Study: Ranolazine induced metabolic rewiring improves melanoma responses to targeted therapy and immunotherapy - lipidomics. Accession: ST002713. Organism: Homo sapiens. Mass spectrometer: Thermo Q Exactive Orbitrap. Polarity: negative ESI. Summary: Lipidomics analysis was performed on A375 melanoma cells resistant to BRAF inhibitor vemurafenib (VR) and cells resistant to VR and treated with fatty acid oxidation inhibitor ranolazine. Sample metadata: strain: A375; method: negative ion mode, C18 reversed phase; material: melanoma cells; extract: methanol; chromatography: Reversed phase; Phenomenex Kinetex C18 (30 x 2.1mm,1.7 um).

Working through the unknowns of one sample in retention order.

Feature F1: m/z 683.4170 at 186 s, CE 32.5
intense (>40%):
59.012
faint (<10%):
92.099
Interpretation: Best ion formula, uncertain: C40H59O9-. A better scan would help confirm this.

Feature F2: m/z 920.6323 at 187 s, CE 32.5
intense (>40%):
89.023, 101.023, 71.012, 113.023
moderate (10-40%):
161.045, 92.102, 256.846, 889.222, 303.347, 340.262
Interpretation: Best ion formula, uncertain: C48H90NO15-.

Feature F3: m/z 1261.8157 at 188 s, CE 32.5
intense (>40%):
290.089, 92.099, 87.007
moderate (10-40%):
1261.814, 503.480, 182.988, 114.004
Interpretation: Best ion formula, uncertain: C65H117N2O21-.

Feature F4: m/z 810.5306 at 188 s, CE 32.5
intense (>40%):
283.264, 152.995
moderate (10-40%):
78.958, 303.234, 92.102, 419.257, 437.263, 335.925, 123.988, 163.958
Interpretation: C44H77NO10P-; most likely C44H78NO10P as [M-H]-. No structure assigned.

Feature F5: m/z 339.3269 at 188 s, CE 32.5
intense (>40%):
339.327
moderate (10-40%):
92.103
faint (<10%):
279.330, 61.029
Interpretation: Best ion formula, uncertain: C22H43O2-.

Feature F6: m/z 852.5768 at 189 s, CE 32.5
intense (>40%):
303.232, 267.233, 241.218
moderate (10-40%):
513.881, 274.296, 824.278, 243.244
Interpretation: Best ion formula, uncertain: C47H83NO10P-.

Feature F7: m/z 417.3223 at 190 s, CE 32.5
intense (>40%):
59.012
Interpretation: Ion formula C23H45O6-; adduct and structure open. A better scan would help confirm this.

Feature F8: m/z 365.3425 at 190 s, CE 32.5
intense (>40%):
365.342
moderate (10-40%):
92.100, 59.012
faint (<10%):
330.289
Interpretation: Best ion formula, uncertain: C24H45O2-. A better scan would help confirm this.

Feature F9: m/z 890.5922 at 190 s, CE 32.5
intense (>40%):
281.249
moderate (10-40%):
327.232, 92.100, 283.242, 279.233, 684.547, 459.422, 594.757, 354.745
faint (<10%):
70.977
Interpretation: C50H85NO10P-; most likely C48H82NO8P as [M+CH3COO]-. No structure assigned. Class: Glycerophospholipids. Confidence 0.90.
Peak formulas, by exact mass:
m/z 327.232 C22H31O2-
m/z 283.242 C21H31-
m/z 281.249 C18H33O2-
m/z 279.233 C18H31O2-

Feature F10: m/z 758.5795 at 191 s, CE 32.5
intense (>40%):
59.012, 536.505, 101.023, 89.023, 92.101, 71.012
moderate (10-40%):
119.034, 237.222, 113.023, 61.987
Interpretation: Ion formula C42H80NO10-; adduct and structure open.

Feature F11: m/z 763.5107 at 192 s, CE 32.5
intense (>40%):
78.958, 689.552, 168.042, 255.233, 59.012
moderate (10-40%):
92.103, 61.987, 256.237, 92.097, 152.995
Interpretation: Ion formula C43H73NO8P-; adduct and structure open. The selected precursor is its M+1 isotope peak.

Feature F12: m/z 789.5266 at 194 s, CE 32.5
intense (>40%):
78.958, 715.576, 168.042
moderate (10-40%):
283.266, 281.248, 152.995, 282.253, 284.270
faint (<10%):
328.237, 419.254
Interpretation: Best ion formula, uncertain: C45H75NO8P-. The selected precursor is its M+1 isotope peak. The spectrum may be mixed.

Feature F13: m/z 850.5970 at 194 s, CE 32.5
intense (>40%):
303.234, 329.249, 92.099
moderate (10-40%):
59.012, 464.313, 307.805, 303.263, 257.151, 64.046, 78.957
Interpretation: Best ion formula, uncertain: C48H85NO9P-. Another ion of the same compound would help confirm this. Confidence 0.79.
Peak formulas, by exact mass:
m/z 464.313 C27H44O6-•
m/z 329.249 C22H33O2-
m/z 303.234 C20H31O2-

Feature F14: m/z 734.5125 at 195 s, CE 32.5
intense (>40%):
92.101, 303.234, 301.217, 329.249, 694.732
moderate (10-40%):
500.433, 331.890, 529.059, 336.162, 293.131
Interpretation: Best ion formula, uncertain: C42H73NO7P-. Another ion of the same compound would help confirm this.

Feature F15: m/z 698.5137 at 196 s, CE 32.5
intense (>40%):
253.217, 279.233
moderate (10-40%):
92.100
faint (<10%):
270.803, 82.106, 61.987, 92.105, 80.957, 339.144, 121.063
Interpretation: Likely the lipid PE 34:1 (C39H76NO8P, [M-H-H2O]-). Another ion of the same compound would help confirm this. Confidence 0.88.
Peak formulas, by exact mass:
m/z 279.233 C18H31O2-
m/z 253.217 C16H29O2-

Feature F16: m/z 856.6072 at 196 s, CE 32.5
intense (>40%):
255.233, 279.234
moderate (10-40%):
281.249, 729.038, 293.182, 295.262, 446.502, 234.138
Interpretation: Best ion formula, uncertain: C47H87NO10P-. A better scan would help confirm this. Confidence 0.70.
Peak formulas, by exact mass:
m/z 281.249 C18H33O2-
m/z 279.234 C18H31O2-
m/z 255.233 C16H31O2-

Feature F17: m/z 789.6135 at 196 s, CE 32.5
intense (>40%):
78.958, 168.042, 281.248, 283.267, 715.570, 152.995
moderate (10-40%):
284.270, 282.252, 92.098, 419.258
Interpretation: Ion formula C43H86N2O8P-; adduct and structure open.

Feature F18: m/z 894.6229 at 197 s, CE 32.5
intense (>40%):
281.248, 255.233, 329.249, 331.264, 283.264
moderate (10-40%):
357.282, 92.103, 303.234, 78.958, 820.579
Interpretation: C50H89NO10P-; most likely C48H86NO8P as [M+CH3COO]-. No structure assigned. Confidence 0.88.
Peak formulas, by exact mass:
m/z 331.264 C22H35O2-
m/z 329.249 C22H33O2-
m/z 283.264 C18H35O2-
m/z 281.248 C18H33O2-
m/z 255.233 C16H31O2-

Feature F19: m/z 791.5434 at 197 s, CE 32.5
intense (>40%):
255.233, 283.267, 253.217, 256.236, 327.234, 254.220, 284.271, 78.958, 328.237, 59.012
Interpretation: Best ion formula, uncertain: C45H77NO8P-. The selected precursor is its M+1 isotope peak.

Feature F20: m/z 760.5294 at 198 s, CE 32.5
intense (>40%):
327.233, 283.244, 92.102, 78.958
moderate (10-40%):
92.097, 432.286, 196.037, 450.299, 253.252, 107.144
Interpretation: Best ion formula, uncertain: C44H75NO7P-. A better scan would help confirm this.

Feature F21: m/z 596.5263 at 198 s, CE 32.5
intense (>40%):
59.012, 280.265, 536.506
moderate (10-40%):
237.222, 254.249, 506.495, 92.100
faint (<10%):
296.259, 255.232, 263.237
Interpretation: Ion formula C36H70NO5-; adduct and structure open.

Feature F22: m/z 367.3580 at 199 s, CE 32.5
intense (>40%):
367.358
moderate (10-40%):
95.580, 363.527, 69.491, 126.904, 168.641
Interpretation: Ion formula C24H47O2-; adduct and structure open. A better scan would help confirm this.

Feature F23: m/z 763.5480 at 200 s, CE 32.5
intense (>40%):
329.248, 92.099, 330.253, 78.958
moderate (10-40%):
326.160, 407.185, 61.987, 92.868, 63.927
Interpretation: Best ion formula, uncertain: C44H77NO7P-. The selected precursor is its M+1 isotope peak.

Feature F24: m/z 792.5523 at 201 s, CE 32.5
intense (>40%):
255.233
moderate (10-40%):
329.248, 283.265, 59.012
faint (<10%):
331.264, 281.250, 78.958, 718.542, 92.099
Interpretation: Likely the lipid PE 38:2 (C43H82NO8P, [M+Na-2H]-). Another ion of the same compound would help confirm this. Confidence 0.85. The spectrum may be mixed.
Peak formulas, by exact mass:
m/z 331.264 C22H35O2-
m/z 329.248 C22H33O2-
m/z 283.265 C18H35O2-
m/z 255.233 C16H31O2-

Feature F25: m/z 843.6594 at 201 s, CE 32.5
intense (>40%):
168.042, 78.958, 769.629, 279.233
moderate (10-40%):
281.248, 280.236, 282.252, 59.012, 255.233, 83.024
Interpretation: C47H92N2O8P-; most likely C45H89N2O6P as [M+CH3COO]-. No structure assigned. The spectrum may be mixed.

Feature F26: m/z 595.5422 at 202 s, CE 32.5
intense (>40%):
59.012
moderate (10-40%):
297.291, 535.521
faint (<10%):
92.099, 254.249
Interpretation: Best ion formula, uncertain: C36H71N2O4-.

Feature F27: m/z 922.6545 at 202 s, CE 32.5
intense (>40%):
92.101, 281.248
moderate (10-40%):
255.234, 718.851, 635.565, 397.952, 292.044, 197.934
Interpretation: Best ion formula, uncertain: C50H94NNaO10P-. Another ion of the same compound would help confirm this. Confidence 0.62.
Peak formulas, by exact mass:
m/z 281.248 C18H33O2-
m/z 255.234 C16H31O2-
m/z 197.934 C4NaO6P-•

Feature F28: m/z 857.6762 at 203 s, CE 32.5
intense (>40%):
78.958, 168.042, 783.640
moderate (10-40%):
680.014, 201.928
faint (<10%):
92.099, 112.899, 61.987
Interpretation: Ion formula C48H94N2O8P-; adduct and structure open. Confidence 0.98.
Peak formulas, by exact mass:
m/z 783.640 C45H88N2O6P- (C3H6O2 lost)
m/z 168.042 C4H11NO4P-

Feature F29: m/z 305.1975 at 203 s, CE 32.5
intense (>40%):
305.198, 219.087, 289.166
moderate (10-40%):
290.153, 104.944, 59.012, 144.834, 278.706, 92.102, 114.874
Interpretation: Best ion formula, uncertain: C15H29O6-. A better scan would help confirm this. Confidence 0.70.
Peak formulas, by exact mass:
m/z 305.198 C15H29O6- precursor
m/z 289.166 C14H25O6- (CH4 lost)
m/z 219.087 C9H15O6- (C6H14 lost)

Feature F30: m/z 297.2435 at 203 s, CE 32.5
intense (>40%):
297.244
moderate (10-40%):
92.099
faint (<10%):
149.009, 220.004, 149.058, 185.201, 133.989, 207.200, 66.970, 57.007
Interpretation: Best ion formula, uncertain: C18H33O3-. A better scan would help confirm this.

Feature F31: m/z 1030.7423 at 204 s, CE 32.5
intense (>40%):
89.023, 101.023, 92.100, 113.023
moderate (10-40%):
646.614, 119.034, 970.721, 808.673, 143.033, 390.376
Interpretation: Ion formula C56H104NO15-; adduct and structure open.

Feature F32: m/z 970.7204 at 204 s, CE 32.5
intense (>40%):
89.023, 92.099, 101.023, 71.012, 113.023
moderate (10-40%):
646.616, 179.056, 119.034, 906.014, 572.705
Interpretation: Best ion formula, uncertain: C54H100NO13-. Much of the strong signal is not assigned to this ion.

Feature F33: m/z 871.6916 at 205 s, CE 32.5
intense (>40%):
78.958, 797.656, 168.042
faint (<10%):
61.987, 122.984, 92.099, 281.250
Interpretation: C49H96N2O8P-; most likely C47H93N2O6P as [M+CH3COO]-. No structure assigned. Confidence 0.98.
Peak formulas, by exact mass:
m/z 797.656 C46H90N2O6P- (C3H6O2 lost)
m/z 168.042 C4H11NO4P-

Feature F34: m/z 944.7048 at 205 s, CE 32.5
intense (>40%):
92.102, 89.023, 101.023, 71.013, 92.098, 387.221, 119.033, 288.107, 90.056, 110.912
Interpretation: Best ion formula, uncertain: C52H98NO13-.
